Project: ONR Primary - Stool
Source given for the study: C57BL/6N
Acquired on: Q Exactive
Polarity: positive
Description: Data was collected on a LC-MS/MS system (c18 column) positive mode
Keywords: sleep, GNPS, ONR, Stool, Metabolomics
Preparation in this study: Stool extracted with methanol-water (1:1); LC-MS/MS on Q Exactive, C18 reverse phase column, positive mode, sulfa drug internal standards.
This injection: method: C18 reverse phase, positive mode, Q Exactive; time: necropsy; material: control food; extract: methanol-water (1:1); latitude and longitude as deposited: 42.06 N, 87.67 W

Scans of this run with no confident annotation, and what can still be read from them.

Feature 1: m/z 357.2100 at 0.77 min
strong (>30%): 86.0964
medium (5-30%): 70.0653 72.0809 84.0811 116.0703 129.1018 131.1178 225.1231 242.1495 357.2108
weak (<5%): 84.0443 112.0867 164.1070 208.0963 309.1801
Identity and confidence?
Low-mass fragments fit 131.1178 C6H15N2O+, 116.0703 C5H10NO2+, 86.0964 C5H12N+, 84.0811 C5H10N+, 72.0809 C4H10N+, 70.0653 C4H8N+. Often a marker: 86.0964 (leucine or isoleucine immonium), 70.0653 (proline immonium); isomers are possible.

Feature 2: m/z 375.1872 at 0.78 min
strong (>30%): 72.0809 [C4H10N+] 84.0444 [C4H6NO+] 84.0808 [C5H10N+] 86.0964 [C5H12N+] 128.0703 [C6H10NO2+] 130.0861 [C6H12NO2+] 133.0606 [C4H9N2O3+] 309.1799
medium (5-30%): 56.0498 [C3H6N+] 70.0654 [C4H8N+] 74.0603 [C3H8NO+] 85.0284 [C4H5O2+] 86.0601 [C4H8NO+] 88.0395 [C3H6NO2+] 98.0964 [C6H12N+] 102.0549 [C4H8NO2+] 129.1019 [C6H13N2O+] 132.1022 [C6H14NO2+] 133.0318 142.0860 [C7H12NO2+] 147.1128 [C6H15N2O2+] 150.0914 [C9H12NO+] 157.1331 [C8H17N2O+] 164.1066 [C10H14NO+] 180.1010 [C10H14NO2+] 201.1427 203.1021 [C8H15N2O4+] 213.1242 [C10H17N2O3+] 216.1230 [C10H18NO4+] 226.0838 [C11H14O5+•] 243.1123 [C14H15N2O2+] 244.0914 278.2013 285.2606 339.1909 357.2005
Identity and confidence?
Best ion formula, uncertain: C15H27N4O7+. This spectrum alone may not be enough to confirm it.

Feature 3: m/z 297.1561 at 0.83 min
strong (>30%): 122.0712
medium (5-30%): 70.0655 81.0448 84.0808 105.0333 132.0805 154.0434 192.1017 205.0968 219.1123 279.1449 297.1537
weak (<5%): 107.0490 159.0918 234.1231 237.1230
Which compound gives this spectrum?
Candidate ion formulas, none certain: C13H21N4O4+ (score 0.61, explains 91%). If right, neutral C13H20N4O4, [M+H]+. Assuming C13H21N4O4+: assigned ions: 279.1449 C13H19N4O3+, 237.1230 C12H17N2O3+, 234.1231 C12H16N3O2+, 219.1123 C12H15N2O2+, 205.0968 C11H13N2O2+, 192.1017 C11H14NO2+, 132.0805 C9H10N+, 122.0712 C6H8N3+, 105.0333 C7H5O+, 84.0808 C5H10N+, 81.0448 C4H5N2+, 70.0655 C4H8N+. Neutral losses: H2O to 279.1449.

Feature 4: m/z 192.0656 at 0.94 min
strong (>30%): 192.0652 [precursor]
medium (5-30%): 105.0698 [C8H9+ (loss of C2HNO3)] 118.0652 [C8H8N+ (loss of C2H2O3)] 120.0807 [C8H10N+ (loss of C2O3)] 132.0443 [C8H6NO+ (loss of C2H4O2)] 132.0807 146.0601 [C9H8NO+ (loss of CH2O2)] 146.0963 147.0636 148.0654 149.0685 164.0703 [C9H10NO2+ (loss of CO)] 174.0664
weak (<5%): 56.9652 79.0545 [C6H7+] 91.0536 [C7H7+] 98.9754 117.0703 [C9H9+ (loss of CHNO3)] 119.0686 120.0725 131.0852 133.0647 [C9H9O+ (loss of CHNO2)] 135.0801 136.0750 [C8H10NO+ (loss of C2O2)] 145.0841 145.1015 147.0910 148.0758 [C9H10NO+ (loss of CO2)] 148.1114 158.9963 163.0749 164.1068 164.9847 173.0683 174.0542 [C10H8NO2+ (loss of H2O)] 174.0910
What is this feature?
Best ion formula, uncertain: C10H10NO3+.

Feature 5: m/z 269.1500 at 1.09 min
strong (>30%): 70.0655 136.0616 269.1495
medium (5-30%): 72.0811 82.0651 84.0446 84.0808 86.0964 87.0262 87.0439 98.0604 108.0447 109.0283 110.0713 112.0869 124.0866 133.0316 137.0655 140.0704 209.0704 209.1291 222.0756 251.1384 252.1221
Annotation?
Best ion formula, uncertain: C13H21N2O4+. This scan alone may not settle the call.

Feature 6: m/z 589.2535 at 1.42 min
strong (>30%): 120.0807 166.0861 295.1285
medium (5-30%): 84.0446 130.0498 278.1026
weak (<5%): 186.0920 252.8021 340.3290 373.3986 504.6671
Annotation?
Candidate ion formulas, none certain: C33H37N2O8+ (score 0.19, explains 85%). Low-mass fragments fit 130.0498 C5H8NO3+, 120.0807 C8H10N+, 84.0446 C4H6NO+. Often a marker: 120.0807 (phenylalanine immonium); isomers are possible.

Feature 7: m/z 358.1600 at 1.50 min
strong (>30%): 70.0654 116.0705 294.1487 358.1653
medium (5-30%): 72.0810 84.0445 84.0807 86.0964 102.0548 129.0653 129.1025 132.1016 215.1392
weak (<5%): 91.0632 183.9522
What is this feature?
Low-mass fragments fit 132.1016 C6H14NO2+, 129.1025 C6H13N2O+, 129.0653 C5H9N2O2+, 116.0705 C5H10NO2+, 102.0548 C4H8NO2+, 86.0964 C5H12N+, 84.0807 C5H10N+, 84.0445 C4H6NO+, 72.0810 C4H10N+, 70.0654 C4H8N+. Often a marker: 86.0964 (leucine or isoleucine immonium), 84.0807 (lysine or pipecolate immonium), 70.0654 (proline immonium); isomers are possible.

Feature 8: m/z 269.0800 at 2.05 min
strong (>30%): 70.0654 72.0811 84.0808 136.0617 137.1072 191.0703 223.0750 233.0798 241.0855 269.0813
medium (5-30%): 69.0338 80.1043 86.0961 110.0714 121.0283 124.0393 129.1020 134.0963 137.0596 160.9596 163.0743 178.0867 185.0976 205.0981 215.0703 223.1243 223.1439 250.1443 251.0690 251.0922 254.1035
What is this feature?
Neutral losses: H2O to 251.0690, CO to 241.0855, CH2O2 to 223.0750. Low-mass fragments fit 137.1072 C8H13N2+, 136.0617 C5H6N5+, 134.0963 C9H12N+, 129.1020 C6H13N2O+, 124.0393 C6H6NO2+, 110.0714 C5H8N3+, 86.0961 C5H12N+, 84.0808 C5H10N+, 72.0811 C4H10N+, 70.0654 C4H8N+, 69.0338 C4H5O+. Often a marker: 136.0617 (protonated adenine), 84.0808 (lysine or pipecolate immonium), 70.0654 (proline immonium); isomers are possible.
